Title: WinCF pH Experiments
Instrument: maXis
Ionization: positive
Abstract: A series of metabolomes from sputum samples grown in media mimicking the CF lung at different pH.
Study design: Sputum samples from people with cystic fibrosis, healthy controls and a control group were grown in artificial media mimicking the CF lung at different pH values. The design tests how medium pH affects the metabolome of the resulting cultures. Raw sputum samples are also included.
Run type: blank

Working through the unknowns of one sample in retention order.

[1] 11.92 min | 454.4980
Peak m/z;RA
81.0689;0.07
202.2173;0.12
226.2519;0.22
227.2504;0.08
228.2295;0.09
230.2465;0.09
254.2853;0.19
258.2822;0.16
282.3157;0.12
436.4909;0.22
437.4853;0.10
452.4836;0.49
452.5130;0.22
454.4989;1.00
Best ion formula, uncertain: C30H64NO+.

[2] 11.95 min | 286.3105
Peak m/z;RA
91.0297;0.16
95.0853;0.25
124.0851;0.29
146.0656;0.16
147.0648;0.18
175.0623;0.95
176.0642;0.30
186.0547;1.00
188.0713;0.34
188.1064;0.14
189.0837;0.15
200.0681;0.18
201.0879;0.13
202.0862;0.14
Best ion formula, uncertain: C18H40NO+. Much of the strong signal is not assigned to this ion.

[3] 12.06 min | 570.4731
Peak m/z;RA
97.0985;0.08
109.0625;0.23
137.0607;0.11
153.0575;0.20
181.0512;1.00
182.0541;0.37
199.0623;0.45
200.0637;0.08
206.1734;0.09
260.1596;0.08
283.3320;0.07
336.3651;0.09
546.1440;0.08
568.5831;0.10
Best ion formula, uncertain: C33H64NO6+.

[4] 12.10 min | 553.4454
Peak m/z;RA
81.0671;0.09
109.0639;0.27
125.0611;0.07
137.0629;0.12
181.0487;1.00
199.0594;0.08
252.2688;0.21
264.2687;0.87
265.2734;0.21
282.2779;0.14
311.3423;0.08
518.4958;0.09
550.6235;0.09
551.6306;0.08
Best ion formula, uncertain: C33H61O6+. This scan alone may not settle the call. Much of the strong signal is not assigned to this ion.

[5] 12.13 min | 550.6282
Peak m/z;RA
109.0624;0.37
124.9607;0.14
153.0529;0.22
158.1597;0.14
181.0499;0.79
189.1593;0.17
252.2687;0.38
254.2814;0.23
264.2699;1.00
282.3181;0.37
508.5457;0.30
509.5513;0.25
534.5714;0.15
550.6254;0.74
Best ion formula, uncertain: C38H80N+. Much of the strong signal is not assigned to this ion.

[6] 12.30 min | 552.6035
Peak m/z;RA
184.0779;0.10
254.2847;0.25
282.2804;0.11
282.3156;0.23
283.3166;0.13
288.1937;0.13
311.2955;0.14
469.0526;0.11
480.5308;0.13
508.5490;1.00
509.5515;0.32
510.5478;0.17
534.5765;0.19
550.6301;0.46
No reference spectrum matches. No confident formula.

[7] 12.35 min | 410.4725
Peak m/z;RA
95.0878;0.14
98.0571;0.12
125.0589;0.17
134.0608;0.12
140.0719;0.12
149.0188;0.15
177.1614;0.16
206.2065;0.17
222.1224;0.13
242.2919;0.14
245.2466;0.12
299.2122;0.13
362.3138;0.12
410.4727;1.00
Best ion formula, uncertain: C28H60N+. This scan alone may not settle the call. Much of the strong signal is not assigned to this ion.

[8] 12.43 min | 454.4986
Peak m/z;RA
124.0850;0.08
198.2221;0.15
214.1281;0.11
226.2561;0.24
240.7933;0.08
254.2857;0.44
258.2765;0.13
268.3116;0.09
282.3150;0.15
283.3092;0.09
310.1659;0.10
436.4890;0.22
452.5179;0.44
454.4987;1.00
Best ion formula, uncertain: C30H64NO+.

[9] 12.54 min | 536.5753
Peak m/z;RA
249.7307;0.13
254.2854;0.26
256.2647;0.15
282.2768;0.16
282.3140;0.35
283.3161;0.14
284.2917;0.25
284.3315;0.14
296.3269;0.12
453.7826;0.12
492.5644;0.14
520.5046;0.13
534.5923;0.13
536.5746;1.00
Best ion formula, uncertain: C36H74NO+.

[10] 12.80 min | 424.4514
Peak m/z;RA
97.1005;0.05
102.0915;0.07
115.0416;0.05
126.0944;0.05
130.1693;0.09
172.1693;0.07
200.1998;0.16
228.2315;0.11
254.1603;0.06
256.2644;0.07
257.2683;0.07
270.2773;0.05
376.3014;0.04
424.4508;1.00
Best ion formula, uncertain: C28H58NO+.

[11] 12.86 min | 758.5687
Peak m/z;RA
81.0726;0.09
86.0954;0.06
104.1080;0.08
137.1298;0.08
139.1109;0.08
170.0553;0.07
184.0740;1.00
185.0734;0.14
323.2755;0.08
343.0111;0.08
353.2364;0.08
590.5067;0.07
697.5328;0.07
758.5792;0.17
Ion C42H81NO8P+, likely [M+H]+ of C42H80NO8P; structure open. Class: Glycerophospholipids.
Fragment ions: 184.0740 C5H15NO4P+ | 139.1109 C9H15O+ | 86.0954 C5H12N+

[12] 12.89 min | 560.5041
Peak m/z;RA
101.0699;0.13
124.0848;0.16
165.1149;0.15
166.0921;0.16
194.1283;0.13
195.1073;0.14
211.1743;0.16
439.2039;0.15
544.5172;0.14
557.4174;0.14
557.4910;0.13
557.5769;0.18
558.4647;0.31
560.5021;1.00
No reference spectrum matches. No confident formula. By mass alone: 101.0699 C4H9N2O+.

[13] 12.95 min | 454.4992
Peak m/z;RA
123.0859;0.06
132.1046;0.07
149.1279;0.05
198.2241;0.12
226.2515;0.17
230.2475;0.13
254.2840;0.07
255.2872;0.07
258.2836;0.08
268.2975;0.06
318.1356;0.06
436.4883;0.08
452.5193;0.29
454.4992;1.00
Best ion formula, uncertain: C30H64NO+. This scan alone may not settle the call.

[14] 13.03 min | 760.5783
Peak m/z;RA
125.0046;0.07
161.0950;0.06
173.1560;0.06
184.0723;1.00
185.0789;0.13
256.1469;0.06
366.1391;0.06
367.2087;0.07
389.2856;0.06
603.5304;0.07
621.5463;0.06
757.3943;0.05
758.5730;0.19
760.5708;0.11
Best ion formula, uncertain: C42H81NO8P+. What was isolated is the M+2 isotope of that ion.

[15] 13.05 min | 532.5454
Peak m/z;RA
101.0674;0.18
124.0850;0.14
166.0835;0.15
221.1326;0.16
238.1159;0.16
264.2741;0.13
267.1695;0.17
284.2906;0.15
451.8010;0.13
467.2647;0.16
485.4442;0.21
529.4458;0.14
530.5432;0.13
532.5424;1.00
Best ion formula, uncertain: C34H71NNaO+. This ion alone may not settle the call. Much of the strong signal is not assigned to this ion.

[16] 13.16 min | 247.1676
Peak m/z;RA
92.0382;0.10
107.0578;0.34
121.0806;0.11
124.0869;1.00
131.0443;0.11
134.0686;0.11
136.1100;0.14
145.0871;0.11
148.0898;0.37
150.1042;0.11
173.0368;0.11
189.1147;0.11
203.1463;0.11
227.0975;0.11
Best ion formula, uncertain: C12H19N6+. This scan alone may not settle the call. Much of the strong signal is not assigned to this ion.

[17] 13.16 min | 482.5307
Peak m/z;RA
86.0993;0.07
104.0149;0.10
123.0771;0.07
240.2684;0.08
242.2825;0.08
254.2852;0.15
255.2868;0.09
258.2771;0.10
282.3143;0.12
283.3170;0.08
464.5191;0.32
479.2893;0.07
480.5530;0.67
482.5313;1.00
Ion formula C32H68NO+; adduct and structure open. This scan alone may not settle the call.

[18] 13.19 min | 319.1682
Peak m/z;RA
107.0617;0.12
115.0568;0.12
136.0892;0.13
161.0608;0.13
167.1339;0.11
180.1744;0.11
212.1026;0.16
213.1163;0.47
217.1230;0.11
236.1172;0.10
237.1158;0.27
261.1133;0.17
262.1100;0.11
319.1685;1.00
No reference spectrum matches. No confident formula.

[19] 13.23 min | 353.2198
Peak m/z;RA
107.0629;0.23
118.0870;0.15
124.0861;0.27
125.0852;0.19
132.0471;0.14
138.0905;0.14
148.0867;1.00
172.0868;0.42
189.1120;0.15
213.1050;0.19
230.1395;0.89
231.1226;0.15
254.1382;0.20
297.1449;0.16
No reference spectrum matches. Candidate ion formulas, none certain: C17H29N4O4+ (62% of fragment height). By mass alone: 124.0861 C6H10N3+, 118.0870 C5H12NO2+.

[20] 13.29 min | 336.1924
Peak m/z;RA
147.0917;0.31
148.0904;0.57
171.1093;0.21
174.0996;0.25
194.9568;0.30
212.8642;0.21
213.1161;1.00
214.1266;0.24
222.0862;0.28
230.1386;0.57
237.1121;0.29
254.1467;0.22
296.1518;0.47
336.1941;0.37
Best ion formula, uncertain: C18H22N7+. This scan alone may not settle the call. Much of the strong signal is not assigned to this ion.

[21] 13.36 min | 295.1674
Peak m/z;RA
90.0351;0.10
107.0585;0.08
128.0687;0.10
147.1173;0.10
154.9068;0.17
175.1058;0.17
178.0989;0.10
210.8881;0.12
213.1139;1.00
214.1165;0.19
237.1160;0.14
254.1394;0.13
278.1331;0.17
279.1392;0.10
Best ion formula, uncertain: C16H19N6+.
